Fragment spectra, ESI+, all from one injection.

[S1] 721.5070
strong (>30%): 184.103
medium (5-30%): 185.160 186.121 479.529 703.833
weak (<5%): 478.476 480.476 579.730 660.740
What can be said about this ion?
Best ion formula, uncertain: C38H73O12+. A better scan would help confirm this. Much of the strong signal is not assigned to this ion. Retention time: 1275 s.

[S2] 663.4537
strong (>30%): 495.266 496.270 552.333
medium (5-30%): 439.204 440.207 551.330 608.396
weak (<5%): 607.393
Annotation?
[M+H]+ of C42H63O4P, probably Tris(2,4-di-tert-butylphenyl)phosphate, CC(C)(C)c1ccc(OP(=O)(Oc2ccc(C(C)(C)C)cc2C(C)(C)C)Oc2ccc(C(C)(C)C)cc2C(C)(C)C)c(C(C)(C)C)c1. Retention time: 1276 s.

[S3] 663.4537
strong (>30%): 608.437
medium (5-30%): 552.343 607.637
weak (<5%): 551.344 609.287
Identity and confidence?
[M+H]+ of C42H63O4P, probably Tris(2,4-di-tert-butylphenyl)phosphate, CC(C)(C)c1ccc(OP(=O)(Oc2ccc(C(C)(C)C)cc2C(C)(C)C)Oc2ccc(C(C)(C)C)cc2C(C)(C)C)c(C(C)(C)C)c1. Class: Organic phosphoric acids and derivatives. A better scan would help confirm this. Retention time: 1276 s.
Peak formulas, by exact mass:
m/z 608.437 C39H61O3P+•
Possible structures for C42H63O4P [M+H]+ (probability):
Tris(2,4-di-tert-butylphenyl)phosphate, CC(C)(C)c1ccc(OP(=O)(Oc2ccc(C(C)(C)C)cc2C(C)(C)C)Oc2ccc(C(C)(C)C)cc2C(C)(C)C)c(C(C)(C)C)c1, p=0.77
other, p=0.23

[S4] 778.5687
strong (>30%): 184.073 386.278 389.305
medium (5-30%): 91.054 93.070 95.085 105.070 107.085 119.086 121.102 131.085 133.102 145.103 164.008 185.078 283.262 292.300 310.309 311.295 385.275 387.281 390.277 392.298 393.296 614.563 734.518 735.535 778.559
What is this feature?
By mass alone: 133.102 C10H13+, 121.102 C9H13+, 119.086 C9H11+, 107.085 C8H11+, 105.070 C8H9+, 95.085 C7H11+, 93.070 C7H9+, 91.054 C7H7+. Retention time: 1297 s.

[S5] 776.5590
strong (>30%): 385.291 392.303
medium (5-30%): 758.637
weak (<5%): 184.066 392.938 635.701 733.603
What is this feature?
Best ion formula, uncertain: C45H79NO7P+. A better scan would help confirm this. Retention time: 1299 s.

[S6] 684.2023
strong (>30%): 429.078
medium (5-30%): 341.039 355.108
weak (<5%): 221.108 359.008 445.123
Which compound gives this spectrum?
Reads as siloxane background ion. A better scan would help confirm this. Retention time: 1301 s.

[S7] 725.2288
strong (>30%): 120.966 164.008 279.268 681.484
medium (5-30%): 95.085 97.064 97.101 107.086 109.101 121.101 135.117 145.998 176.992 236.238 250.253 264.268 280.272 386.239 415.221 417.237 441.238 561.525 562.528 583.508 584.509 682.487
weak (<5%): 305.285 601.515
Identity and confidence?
Best ion formula, uncertain: C33H41O18+. A better scan would help confirm this. Much of the strong signal is not assigned to this ion. Retention time: 1306 s.

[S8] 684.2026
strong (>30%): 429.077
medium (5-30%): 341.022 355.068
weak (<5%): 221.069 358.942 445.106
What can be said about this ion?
Reads as siloxane background ion. A better scan would help confirm this. Retention time: 1310 s.

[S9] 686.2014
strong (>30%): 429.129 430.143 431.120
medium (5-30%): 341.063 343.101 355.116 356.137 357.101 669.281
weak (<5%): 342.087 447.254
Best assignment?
Reads as siloxane background ion. A better scan would help confirm this. Retention time: 1310 s.

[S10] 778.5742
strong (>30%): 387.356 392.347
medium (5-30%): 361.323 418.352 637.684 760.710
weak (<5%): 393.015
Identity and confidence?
Best ion formula, uncertain: C45H81NO7P+. A better scan would help confirm this. Retention time: 1317 s.

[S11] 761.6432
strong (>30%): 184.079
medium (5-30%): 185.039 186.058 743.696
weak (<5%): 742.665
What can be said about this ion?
Best ion formula, uncertain: C43H88N2O6P+. The selected precursor is its M+2 isotope peak. Retention time: 1321 s.

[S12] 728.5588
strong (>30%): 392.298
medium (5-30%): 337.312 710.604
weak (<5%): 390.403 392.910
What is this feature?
Best ion formula, uncertain: C41H79NO7P+. Retention time: 1325 s.

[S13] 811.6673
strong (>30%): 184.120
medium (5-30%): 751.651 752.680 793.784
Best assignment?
Tentatively the lipid SM 42:3;O2 (C47H91N2O6P, [M+H]+). A better scan would help confirm this. Retention time: 1329 s.
Peak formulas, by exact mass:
m/z 751.651 C45H88N2O4P+

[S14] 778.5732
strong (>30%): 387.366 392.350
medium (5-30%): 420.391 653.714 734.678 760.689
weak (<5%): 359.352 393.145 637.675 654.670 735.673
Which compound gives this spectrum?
Ion formula C45H81NO7P+; adduct and structure open. A better scan would help confirm this. Retention time: 1347 s.

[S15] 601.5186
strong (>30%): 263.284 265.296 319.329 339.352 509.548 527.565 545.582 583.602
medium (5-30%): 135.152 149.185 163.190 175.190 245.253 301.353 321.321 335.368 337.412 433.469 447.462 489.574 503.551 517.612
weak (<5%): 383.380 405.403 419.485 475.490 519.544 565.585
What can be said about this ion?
Best ion formula, uncertain: C39H69O4+. A better scan would help confirm this. Retention time: 1349 s.

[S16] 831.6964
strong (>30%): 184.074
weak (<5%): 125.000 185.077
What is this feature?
Ion C47H96N2O7P+, likely [M+H]+ of C47H95N2O7P; structure open. Retention time: 1351 s.
Peak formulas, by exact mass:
m/z 125.000 C2H6O4P+
m/z 184.074 C5H15NO4P+

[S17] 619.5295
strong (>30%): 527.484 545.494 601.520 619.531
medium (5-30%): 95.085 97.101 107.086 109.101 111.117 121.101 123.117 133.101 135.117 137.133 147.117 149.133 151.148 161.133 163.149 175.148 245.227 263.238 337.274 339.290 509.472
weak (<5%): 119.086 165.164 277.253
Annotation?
Ion C39H71O5+, likely [M+H]+ of C39H70O5; structure open. Retention time: 1352 s.
Peak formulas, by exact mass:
m/z 95.085 C7H11+
m/z 97.101 C7H13+
m/z 107.086 C8H11+
m/z 109.101 C8H13+
m/z 111.117 C8H15+
m/z 119.086 C9H11+
m/z 121.101 C9H13+
m/z 123.117 C9H15+
m/z 133.101 C10H13+
m/z 135.117 C10H15+
m/z 137.133 C10H17+
m/z 147.117 C11H15+
m/z 149.133 C11H17+
m/z 151.148 C11H19+
m/z 161.133 C12H17+
m/z 163.149 C12H19+
m/z 165.164 C12H21+
m/z 175.148 C13H19+
m/z 245.227 C18H29+
m/z 263.238 C18H31O+
m/z 277.253 C19H33O+
m/z 337.274 C21H37O3+
m/z 339.290 C21H39O3+
m/z 509.472 C36H61O+
m/z 527.484 C36H63O2+
m/z 545.494 C36H65O3+
m/z 601.520 C39H69O4+
m/z 619.531 C39H71O5+ (precursor)

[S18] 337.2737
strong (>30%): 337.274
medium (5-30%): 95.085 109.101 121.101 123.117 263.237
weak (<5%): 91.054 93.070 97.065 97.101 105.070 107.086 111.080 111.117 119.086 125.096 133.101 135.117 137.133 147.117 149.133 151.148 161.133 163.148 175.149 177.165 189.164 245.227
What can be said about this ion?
Tentatively the lipid MG 18:2 (C21H38O4, [M+H-H2O]+). Retention time: 1352 s.
Peak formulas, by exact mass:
m/z 91.054 C7H7+
m/z 93.070 C7H9+
m/z 95.085 C7H11+
m/z 97.065 C6H9O+
m/z 97.101 C7H13+
m/z 105.070 C8H9+
m/z 107.086 C8H11+
m/z 109.101 C8H13+
m/z 111.080 C7H11O+
m/z 111.117 C8H15+
m/z 119.086 C9H11+
m/z 121.101 C9H13+
m/z 123.117 C9H15+
m/z 125.096 C8H13O+
m/z 133.101 C10H13+
m/z 135.117 C10H15+
m/z 137.133 C10H17+
m/z 147.117 C11H15+
m/z 149.133 C11H17+
m/z 151.148 C11H19+
m/z 161.133 C12H17+
m/z 163.148 C12H19+
m/z 175.149 C13H19+
m/z 177.165 C13H21+
m/z 189.164 C14H21+
m/z 245.227 C18H29+
m/z 263.237 C18H31O+
m/z 337.274 C21H37O3+ (precursor)

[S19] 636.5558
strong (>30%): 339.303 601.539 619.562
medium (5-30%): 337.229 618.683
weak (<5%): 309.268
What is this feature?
Best ion formula, uncertain: C39H74NO5+. A better scan would help confirm this. Retention time: 1357 s.

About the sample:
MS platform: LTQ Velos ETD
Study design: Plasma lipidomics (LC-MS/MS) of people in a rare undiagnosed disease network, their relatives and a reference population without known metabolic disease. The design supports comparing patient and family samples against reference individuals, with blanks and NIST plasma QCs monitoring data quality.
Method: LC-MS/MS lipidomics positive mode
Run type: pooled QC
Title: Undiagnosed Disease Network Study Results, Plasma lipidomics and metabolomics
